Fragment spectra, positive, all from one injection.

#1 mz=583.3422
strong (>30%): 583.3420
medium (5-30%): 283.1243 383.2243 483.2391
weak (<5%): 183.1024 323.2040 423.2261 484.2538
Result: [M+Na]+ of C25H48N6O8; best candidate, uncertain: deferoxamine, CC(=O)N(O)CCCCCNC(=O)CCC(=O)N(O)CCCCCNC(=O)CCC(=O)N(O)CCCCCN. (p = 0.55). Eluted at 1.9 min.
Chance of each structure for C25H48N6O8 [M+Na]+: deferoxamine, CC(=O)N(O)CCCCCNC(=O)CCC(=O)N(O)CCCCCNC(=O)CCC(=O)N(O)CCCCCN 55%; something else 45%
Peak formulas, by exact mass: 583.3420 C25H48N6NaO8+ (precursor); 483.2391 C20H36N4NaO8+; 183.1024 C10H15O3+

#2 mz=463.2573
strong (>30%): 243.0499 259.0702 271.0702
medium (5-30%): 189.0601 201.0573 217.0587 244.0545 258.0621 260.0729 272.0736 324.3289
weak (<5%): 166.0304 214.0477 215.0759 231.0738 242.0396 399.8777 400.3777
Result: [M+H]+ of C28H34N2O4; best candidate, uncertain: diazepinomicin, CC(C)=CCCC(C)=CCCC(C)=CCN1C(=O)c2cccc(O)c2Nc2c(O)cc(O)cc21. Class: Benzodiazepines. (p = 0.57). Eluted at 3.3 min.
Chance of each structure for C28H34N2O4 [M+H]+: diazepinomicin, CC(C)=CCCC(C)=CCCC(C)=CCN1C(=O)c2cccc(O)c2Nc2c(O)cc(O)cc21 57%; CC(C)=CCCC(C)=CCCC(C)=CCN1c2cc(O)cc(O)c2NC(=O)c2cccc(O)c21 3%; something else 40%
Peak formulas, by exact mass: 271.0702 C14H11N2O4+; 259.0702 C13H11N2O4+; 217.0587 C11H9N2O3+

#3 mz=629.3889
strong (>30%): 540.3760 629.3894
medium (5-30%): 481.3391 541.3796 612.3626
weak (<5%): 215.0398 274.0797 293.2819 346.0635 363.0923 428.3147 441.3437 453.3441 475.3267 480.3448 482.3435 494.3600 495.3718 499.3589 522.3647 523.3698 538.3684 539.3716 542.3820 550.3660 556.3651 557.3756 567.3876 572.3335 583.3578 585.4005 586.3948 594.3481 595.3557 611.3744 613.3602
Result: Ion formula probably C32H54N4NaO7+. (p = 0.51). Eluted at 3.5 min.
Peak formulas, by exact mass: 629.3894 C32H54N4NaO7+ (precursor); 613.3602 C31H50N4NaO7+; 612.3626 C32H51N3NaO7+; 585.4005 C31H54N4NaO5+; 572.3335 C29H47N3NaO7+; 567.3876 C31H52N4NaO4+; 556.3651 C31H51NNaO6+; 522.3647 C30H49N3NaO3+; 363.0923 C13H16N4NaO7+

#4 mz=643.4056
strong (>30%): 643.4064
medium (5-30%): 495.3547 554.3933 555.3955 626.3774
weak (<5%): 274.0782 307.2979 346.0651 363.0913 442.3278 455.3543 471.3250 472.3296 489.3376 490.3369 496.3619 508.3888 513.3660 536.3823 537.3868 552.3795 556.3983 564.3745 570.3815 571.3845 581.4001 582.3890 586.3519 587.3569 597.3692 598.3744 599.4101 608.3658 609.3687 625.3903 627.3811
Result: [M+Na]+ of C33H56N4O7; a weak lead is Rakicidin B, C=C1C=CC(=O)N(C)CC(=O)NC(C(O)C(N)=O)C(=O)OC(C(C)CCCCCCCCCCCCC(C)C)C(C)C(=O)N1 or something close to it. (p = 0.65). Eluted at 3.7 min.
Chance of each structure for C33H56N4O7 [M+Na]+: Rakicidin B, C=C1C=CC(=O)N(C)CC(=O)NC(C(O)C(N)=O)C(=O)OC(C(C)CCCCCCCCCCCCC(C)C)C(C)C(=O)N1 45%; Rakicidin I, C=C1C=CC(=O)N(C)CC(=O)NC(C(O)C(N)=O)C(=O)OC(C(C)CCCCCCCCCCCCCCC)C(C)C(=O)N1 9%; something else 46%
Peak formulas, by exact mass: 643.4064 C33H56N4NaO7+ (precursor); 626.3774 C33H53N3NaO7+; 599.4101 C32H56N4NaO5+; 597.3692 C31H50N4NaO6+; 586.3519 C30H49N3NaO7+; 536.3823 C31H51N3NaO3+; 363.0913 C13H16N4NaO7+; 274.0782 C11H13N3NaO4+

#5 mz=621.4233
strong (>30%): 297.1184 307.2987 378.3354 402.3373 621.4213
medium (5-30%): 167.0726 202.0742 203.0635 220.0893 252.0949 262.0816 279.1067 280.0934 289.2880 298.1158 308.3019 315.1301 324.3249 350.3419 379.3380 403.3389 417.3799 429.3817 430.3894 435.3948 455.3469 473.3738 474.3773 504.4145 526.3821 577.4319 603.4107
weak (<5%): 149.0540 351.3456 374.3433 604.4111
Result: Likely Rakicidin B, C=C1C=CC(=O)N(C)CC(=O)NC(C(O)C(N)=O)C(=O)OC(C(C)CCCCCCCCCCCCC(C)C)C(C)C(=O)N1 or a close isomer (C33H56N4O7, [M+H]+). (p = 0.74). Eluted at 3.7 min.
Chance of each structure for C33H56N4O7 [M+H]+: Rakicidin B, C=C1C=CC(=O)N(C)CC(=O)NC(C(O)C(N)=O)C(=O)OC(C(C)CCCCCCCCCCCCC(C)C)C(C)C(=O)N1 34%; Rakicidin I, C=C1C=CC(=O)N(C)CC(=O)NC(C(O)C(N)=O)C(=O)OC(C(C)CCCCCCCCCCCCCCC)C(C)C(=O)N1 20%; CC1=NC(=O)C(C)C(C(C)CCCCCCCCCCCCC(C)C)OC(=O)C(C(O)C(N)=O)NC(=O)CN(C)C(=O)C=C1 10%; something else 36%
Peak formulas, by exact mass: 621.4213 C33H57N4O7+ (precursor); 603.4107 C33H55N4O6+; 577.4319 C32H57N4O5+; 526.3821 C28H52N3O6+; 504.4145 C30H54N3O3+; 430.3894 C25H52NO4+; 374.3433 C25H44NO+; 351.3456 C21H43N4+; 350.3419 C23H44NO+; 324.3249 C21H42NO+; 315.1301 C12H19N4O6+; 307.2987 C21H39O+; 297.1184 C12H17N4O5+; 280.0934 C12H14N3O5+; 279.1067 C12H15N4O4+; 262.0816 C12H12N3O4+; 149.0540 C4H9N2O4+

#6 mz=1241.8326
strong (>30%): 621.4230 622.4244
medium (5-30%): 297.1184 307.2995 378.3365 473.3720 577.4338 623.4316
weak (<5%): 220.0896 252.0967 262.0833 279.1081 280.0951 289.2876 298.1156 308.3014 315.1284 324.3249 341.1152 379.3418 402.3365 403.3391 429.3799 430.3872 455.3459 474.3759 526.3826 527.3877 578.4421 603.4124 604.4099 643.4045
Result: Ion formula probably C66H113N8O14+. This ion alone may not settle the call. Some main peaks are unassigned, so the spectrum may be mixed. Eluted at 3.7 min.

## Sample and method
Source given for the study: Actinobacterial Strains
Mass spectrometer: Bruker micrOTOF-QIII
Preparation in this study: Bacterial strain extracts analysed by LC-MS on a Bruker micrOTOF-QIII.
Method: Bruker micrOTOF-QIII
Material: Sediment
Strain: CNT396
Data set: Extracts and Metadata of 1000 Marine Actinobacterial Strains
